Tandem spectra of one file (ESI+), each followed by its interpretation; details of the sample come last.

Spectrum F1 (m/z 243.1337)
84.0452 100% C4H6NO+; 86.0971 61% C5H12N+; 132.1019 27% C6H14NO2+; 197.1283 10% C10H17N2O2+ (CH2O2 lost); 85.0475 4%; 87.1001 4%; 129.0665 3%; 152.1092 3%; 133.1054 2%
Assignment: Composition C11H19N2O4+; not identified further. Likely class: Carboxylic acids and derivatives. This scan alone may not settle the call. (p = 0.98). tR 2.9 min.
Chance of each structure for C11H18N2O4 [M+H]+: 0.20 Pyroglutamylleucine, CC(C)CC(NC(=O)C1CCC(=O)N1)C(=O)O | 0.06 PyroglutamylIsoleucine, CCC(C)C(NC(=O)C1CCC(=O)N1)C(=O)O | 0.74 something else

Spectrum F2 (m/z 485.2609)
243.1335 100% C11H19N2O4+; 197.1282 90% C10H17N2O2+; 132.1017 72% C6H14NO2+; 86.0973 19% C5H12N+; 244.1364 14%; 198.1325 11%; 84.0454 10%; 225.1232 7% C11H17N2O3+; 133.1056 4%; 129.0653 4% C5H9N2O2+; 141.0642 3%; 245.1354 2%
Assignment: Tentative composition C22H37N4O8+. Likely class: Carboxylic acids and derivatives. (p = 0.90). tR 2.9 min.

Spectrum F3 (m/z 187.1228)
158.0963 100% C11H12N+ (CH3N lost); 143.0731 81% C10H9N+•; 170.0959 41% C12H12N+ (NH3 lost); 155.0722 29% C11H9N+•; 144.0788 19%; 154.0649 18%; 168.0806 14%; 130.0657 13% C9H8N+ (C3H7N lost); 159.0992 11%; 128.0617 8%; 117.0586 7%; 171.0998 5%; 142.0657 5% C10H8N+ (C2H7N lost); 169.0865 4%; 129.0675 4%; 157.0875 4%; 156.0769 4%; 115.0548 3%
Assignment: [M+H]+ of C12H14N2; best candidate, uncertain: Tetrahydroharman, CC1NCCc2c1[nH]c1ccccc21. (p = 0.63). tR 3.0 min.
Chance of each structure for C12H14N2 [M+H]+: 0.63 Tetrahydroharman, CC1NCCc2c1[nH]c1ccccc21 | 0.06 1-methyl-2,3,4,5-tetrahydro-1H-pyrido[4,3-b]indole, CC1NCCc2[nH]c3ccccc3c21 | 0.31 something else

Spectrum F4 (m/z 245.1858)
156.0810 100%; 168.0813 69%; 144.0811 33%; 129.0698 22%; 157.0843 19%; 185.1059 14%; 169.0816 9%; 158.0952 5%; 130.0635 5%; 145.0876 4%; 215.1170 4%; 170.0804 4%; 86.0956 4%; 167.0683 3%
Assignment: Composition C12H25N2O3+; not identified further. This scan alone may not settle the call. Much of the strong signal is not assigned to this ion. tR 3.1 min.

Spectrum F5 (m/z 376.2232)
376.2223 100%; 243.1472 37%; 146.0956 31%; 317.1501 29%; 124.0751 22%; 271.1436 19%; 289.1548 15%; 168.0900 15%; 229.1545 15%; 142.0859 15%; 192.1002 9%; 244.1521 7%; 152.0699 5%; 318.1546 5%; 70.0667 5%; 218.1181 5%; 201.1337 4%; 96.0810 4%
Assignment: Mass differences fit C3H9N to 317.1501. Fragments with one fitting formula: 142.0859 C7H12NO2+, 96.0810 C6H10N+. Formula: undetermined. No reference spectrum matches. tR 3.1 min.

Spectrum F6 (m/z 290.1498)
144.0809 100% C10H10N+; 170.0965 58% C12H12N+; 202.1069 23%; 216.1031 17%; 145.0468 13%; 180.0799 12% C13H10N+; 145.0859 12%; 123.1172 10% C9H15+; 102.0922 9% C5H12NO+; 156.0807 9% C11H10N+; 168.0802 8% C12H10N+; 171.1000 8%; 183.0929 6%; 129.0695 5% C10H9+; 84.0448 5% C4H6NO+; 143.0734 5%; 184.0746 4%; 210.0997 4%
Assignment: Tentative composition C15H20N3O3+. (p = 0.56). tR 3.1 min.

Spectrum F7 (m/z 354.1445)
152.0706 100% C8H10NO2+; 150.0550 72% C8H8NO2+; 130.0653 44% C9H8N+; 163.0870 36% C9H11N2O+; 225.0865 30% C10H13N2O4+; 281.1266 29%; 275.1178 25% C18H15N2O+ (CH5NO3 lost); 134.0614 23%; 249.1018 23% C16H13N2O+; 207.0751 20%; 263.1174 15% C17H15N2O+ (C2H5NO3 lost); 293.1279 14% C18H17N2O2+ (CH3NO2 lost); 267.1119 14% C16H15N2O2+ (C3H5NO2 lost); 279.1121 13% C17H15N2O2+ (C2H5NO2 lost); 292.1446 13% C18H18N3O+ (CH2O3 lost); 280.1180 12%; 131.0678 9%; 181.0943 9%
Assignment: Ion C19H20N3O4+, likely [M+H]+ of C19H19N3O4; structure open. (p = 0.86). tR 3.2 min.
Chance of each structure for C19H19N3O4 [M+H]+: 0.46 Cc1ncc(CO)c(C2NC(C(=O)O)Cc3c2[nH]c2ccccc32)c1O | 0.09 Cc1ncc(CO)c(C=NC(Cc2c[nH]c3ccccc23)C(=O)O)c1O | 0.03 O=C(O)C1=CC(=CC=NC(Cc2c[nH]c3ccccc23)C(=O)O)CCN1 | 0.42 something else

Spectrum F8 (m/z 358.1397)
156.0806 100% C11H10N+; 229.0978 24% C13H13N2O2+; 168.0811 14% C12H10N+; 183.0909 13% C12H11N2+; 157.0841 13%; 285.1212 9%; 129.0665 6% C5H9N2O2+; 146.0582 6%; 169.0786 6%; 144.0814 5% C10H10N+; 184.0933 4%; 230.0970 4%; 130.0620 4%; 197.1304 3%; 194.0611 3%; 181.1010 3%; 192.1011 3%; 167.0785 3%
Assignment: Tentative composition C18H20N3O5+. (p = 0.59). tR 3.3 min.

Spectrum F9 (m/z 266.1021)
120.0804 100% C8H10N+; 202.0861 29% C12H12NO2+ (CH2O2 + H2O lost); 101.0238 12% C4H5O3+; 121.0844 11%; 103.0549 11% C8H7+; 174.0913 7% C11H12NO+ (C2H4O4 lost); 131.0475 6%; 184.0712 5%; 166.0864 5% C9H12NO2+; 156.0781 4%; 104.0563 3%; 146.0594 3%; 203.0798 3%; 107.0479 3%
Assignment: [M+H]+ of C13H15NO5; best candidate, uncertain: N-succinyl-phenylalanine, O=C(O)CCC(=O)NC(Cc1ccccc1)C(=O)O. Likely class: Carboxylic acids and derivatives. (p = 0.70). tR 3.5 min.
Chance of each structure for C13H15NO5 [M+H]+: 0.70 N-succinyl-phenylalanine, O=C(O)CCC(=O)NC(Cc1ccccc1)C(=O)O | 0.30 something else

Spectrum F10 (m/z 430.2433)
216.1226 100% C10H18NO4+; 159.0659 30% C7H11O4+ from *CCOC(=O)CCC(=O)OC; 123.1173 15% C9H15+; 115.0390 14% C5H7O3+ from *C(=O)CCC(=O)OC; 430.2446 12% C21H36NO8+ (precursor); 217.1272 11%; 102.0900 6%; 176.0913 5% C7H14NO4+; 242.1395 4%; 160.0664 3%; 99.0413 2%; 428.2354 2%; 216.0794 2%
Assignment: [M+H]+ of C21H35NO8, probably COC(=O)CCC(=O)OCCN1C(C)(C)CC(OC(=O)CCC(=O)OC)CC1(C)C. Likely class: Carboxylic acids and derivatives. (p = 0.78). tR 3.9 min.
Chance of each structure for C21H35NO8 [M+H]+: 0.78 COC(=O)CCC(=O)OCCN1C(C)(C)CC(OC(=O)CCC(=O)OC)CC1(C)C | 0.22 something else

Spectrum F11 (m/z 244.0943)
144.0802 100% C10H10N+; 170.0955 37% C12H12N+ (H3NaO3 lost); 168.0810 27% C12H10N+ (H5NaO3 lost); 182.0957 20%; 169.0874 11%; 167.0726 8%; 143.0724 7%; 155.0728 6%; 230.0974 6%; 145.0853 5%; 218.1001 4%; 156.0806 3%; 129.0721 3%; 128.0630 3%; 183.1044 3%; 117.0620 2%
Assignment: Ion C12H15NNaO3+, likely [M+Na]+ of C12H15NO3; structure open. This ion alone may not settle the call. (p = 0.78). tR 3.9 min.

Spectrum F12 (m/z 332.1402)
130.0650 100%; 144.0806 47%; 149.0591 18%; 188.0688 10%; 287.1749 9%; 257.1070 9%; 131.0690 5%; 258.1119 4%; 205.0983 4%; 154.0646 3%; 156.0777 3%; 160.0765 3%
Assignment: Formula candidates: C18H23NO3P+ (score 0.67, explains 68%). Top candidate: [M+H]+ of C18H22NO3P. If C18H23NO3P+: assigned ions: 144.0806 C10H10N+, 130.0650 C9H8N+. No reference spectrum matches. tR 4.2 min.

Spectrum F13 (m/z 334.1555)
130.0642 100% C9H8N+; 144.0809 66% C10H10N+; 149.0588 25% C9H9O2+; 188.0718 24%; 131.0658 16%; 287.1738 14%; 145.0812 9%; 156.0798 8% C11H10N+; 258.1139 8%; 257.1050 7%; 241.1709 7%; 105.0356 6%; 146.0525 5%; 189.0787 5%; 159.0891 4%; 259.1195 4%; 145.0424 4%; 143.0683 4%
Assignment: [M+H]+ of C20H19N3O2; best candidate, uncertain: O=C(O)C(Cc1c[nH]c2ccccc12)NCc1c[nH]c2ccccc12. This scan alone may not settle the call. (p = 0.55). tR 4.2 min.
Chance of each structure for C20H19N3O2 [M+H]+: 0.55 O=C(O)C(Cc1c[nH]c2ccccc12)NCc1c[nH]c2ccccc12 | 0.45 something else

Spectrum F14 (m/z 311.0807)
156.0766 100% C6H10N3O2+ from *Nc1cc(OC)nc(OC)n1; 108.0448 45% C6H6NO+; 156.0108 36% C6H6NO2S+ from *S(=O)(=O)c1ccc(N)cc1; 311.0815 21% C12H15N4O4S+ (precursor); 245.1040 15% C12H13N4O2+ (H2O2S lost); 154.0607 13% C6H8N3O2+ from *Nc1cc(OC)nc(OC)n1; 92.0501 10% C6H6N+ from *c1ccc(N)cc1; 173.0574 9%; 218.0231 9% C6H8N3O4S+ from *S(=O)(=O)Nc1cc(OC)nc(OC)n1; 155.0680 8%; 157.0799 5%; 127.0494 5% C5H7N2O2+; 141.0529 5%; 230.0797 5%; 157.0470 4%; 157.0156 3%; 156.0450 3%; 120.0805 3%
Assignment: [M+H]+ of C12H14N4O4S, probably Sulfadimethoxine, COc1cc(NS(=O)(=O)c2ccc(N)cc2)nc(OC)n1. Likely class: Benzene and substituted derivatives. (p = 0.79). tR 4.3 min.
Chance of each structure for C12H14N4O4S [M+H]+: 0.79 Sulfadimethoxine, COc1cc(NS(=O)(=O)c2ccc(N)cc2)nc(OC)n1 | 0.09 sulphamoprine, COc1cc(OC)nc(NS(=O)(=O)c2ccc(N)cc2)n1 | 0.05 Sulfadoxine, COc1ncnc(NS(=O)(=O)c2ccc(N)cc2)c1OC | 0.07 something else

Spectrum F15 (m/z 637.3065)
581.2422 100% C29H43O8P2+ (C4H8 lost); 393.0854 41% C15H23O8P2+; 637.3079 33% C33H51O8P2+ (precursor); 582.2477 30%; 525.1824 30%; 337.0227 26% C11H15O8P2+; 526.1825 13%; 394.0910 8%; 147.1168 7% C11H15+; 583.2503 7%; 239.0447 5% C4H17O7P2+; 469.1217 5%; 338.0277 5%; 449.1448 3%; 295.1068 2%; 163.0166 2%
Assignment: Tentative composition C33H51O8P2+. (p = 0.58). tR 8.8 min.
Chance of each structure for C33H50O8P2 [M+H]+: 0.47 CC(C)(C)c1ccc(OP2(=O)OCC3(CO2)COP(=O)(Oc2ccc(C(C)(C)C)cc2C(C)(C)C)OC3)c(C(C)(C)C)c1 | 0.53 something else

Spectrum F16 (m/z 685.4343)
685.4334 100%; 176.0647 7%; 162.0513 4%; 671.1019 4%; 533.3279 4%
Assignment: Tentative composition C42H63NaO4P+. This ion alone may not settle the call. tR 11.7 min.

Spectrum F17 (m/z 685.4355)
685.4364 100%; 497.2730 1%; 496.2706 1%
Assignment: Tentative composition C42H63NaO4P+. This ion alone may not settle the call. tR 11.7 min.

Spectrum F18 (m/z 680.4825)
495.2675 100%; 551.3292 95% C34H48O4P+; 607.3896 77% C38H56O4P+ (C4H11N lost); 663.4551 52% C42H64O4P+ (NH3 lost); 496.2690 40%; 608.3999 37% C38H57O4P+•; 552.3307 35%; 664.4594 27% C42H65O4P+•; 439.2062 21%; 553.3331 9%; 665.4566 7%; 440.2020 7%; 423.2667 6% C24H40O4P+; 497.2760 6%; 87.0437 6%; 677.5004 5%; 609.3983 5%; 533.3319 4%
Assignment: Tentative composition C42H67NO4P+. (p = 0.86). tR 11.8 min.

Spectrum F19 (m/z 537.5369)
282.2798 100% C18H36NO+; 283.2809 20%; 299.3062 19% C18H39N2O+; 281.2945 15% C18H37N2+; 537.5380 5% C34H69N2O2+ (precursor); 300.3089 3%; 381.7994 3%; 284.2886 2%
Assignment: Tentatively N-[2-(hexadecanoylamino)ethyl]hexadecanamide, CCCCCCCCCCCCCCCC(=O)NCCNC(=O)CCCCCCCCCCCCCCC or a related isomer (C34H68N2O2, [M+H]+). Likely class: Fatty Acyls. (p = 0.68). tR 11.9 min.
Chance of each structure for C34H68N2O2 [M+H]+: 0.68 N-[2-(hexadecanoylamino)ethyl]hexadecanamide, CCCCCCCCCCCCCCCC(=O)NCCNC(=O)CCCCCCCCCCCCCCC | 0.32 something else

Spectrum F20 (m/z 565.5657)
282.2784 100% C18H36NO+; 310.3100 75% C20H40NO+; 327.3382 32%; 311.3163 26%; 299.3053 24% C18H39N2O+; 283.2834 22%; 565.5721 13% C36H73N2O2+ (precursor); 563.3770 13%; 328.3412 12%; 309.3254 10% C20H41N2+; 281.2952 10% C18H37N2+; 300.3079 8%; 135.0017 5%; 176.0672 5%
Assignment: Tentatively N-[2-(hexadecanoylamino)ethyl]octadecanamide, CCCCCCCCCCCCCCCCCC(=O)NCCNC(=O)CCCCCCCCCCCCCCC or a related isomer (C36H72N2O2, [M+H]+). (p = 0.63). tR 13.0 min.
Chance of each structure for C36H72N2O2 [M+H]+: 0.63 N-[2-(hexadecanoylamino)ethyl]octadecanamide, CCCCCCCCCCCCCCCCCC(=O)NCCNC(=O)CCCCCCCCCCCCCCC | 0.37 something else

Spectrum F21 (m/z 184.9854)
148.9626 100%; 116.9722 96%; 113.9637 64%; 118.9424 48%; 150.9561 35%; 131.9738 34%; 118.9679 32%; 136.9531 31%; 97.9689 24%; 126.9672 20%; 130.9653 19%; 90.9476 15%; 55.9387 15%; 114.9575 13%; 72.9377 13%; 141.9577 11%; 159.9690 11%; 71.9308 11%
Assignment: Likely inorganic or metal-containing ion. (p = 0.80). tR 13.3 min.

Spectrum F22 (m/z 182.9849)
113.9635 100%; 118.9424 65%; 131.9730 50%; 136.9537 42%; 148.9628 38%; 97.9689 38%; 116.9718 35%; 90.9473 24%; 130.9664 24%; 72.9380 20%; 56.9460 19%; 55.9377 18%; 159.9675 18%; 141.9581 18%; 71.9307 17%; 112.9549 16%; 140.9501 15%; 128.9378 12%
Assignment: Likely inorganic or metal-containing ion. (p = 0.80). tR 13.3 min.

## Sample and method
Source given for the study: food metagenome
Instrument: maXis
Study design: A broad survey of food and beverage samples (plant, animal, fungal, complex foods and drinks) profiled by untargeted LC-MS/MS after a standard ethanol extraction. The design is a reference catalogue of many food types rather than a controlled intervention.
Food category: food_source_complex
Setting: liquid
Method: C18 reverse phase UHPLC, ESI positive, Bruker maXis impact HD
Material: Fish_sauce_bagoong
Extract: ethanol-water (9:1)
Dataset: GFOP - Food - Beverage - Data set 1
Keywords: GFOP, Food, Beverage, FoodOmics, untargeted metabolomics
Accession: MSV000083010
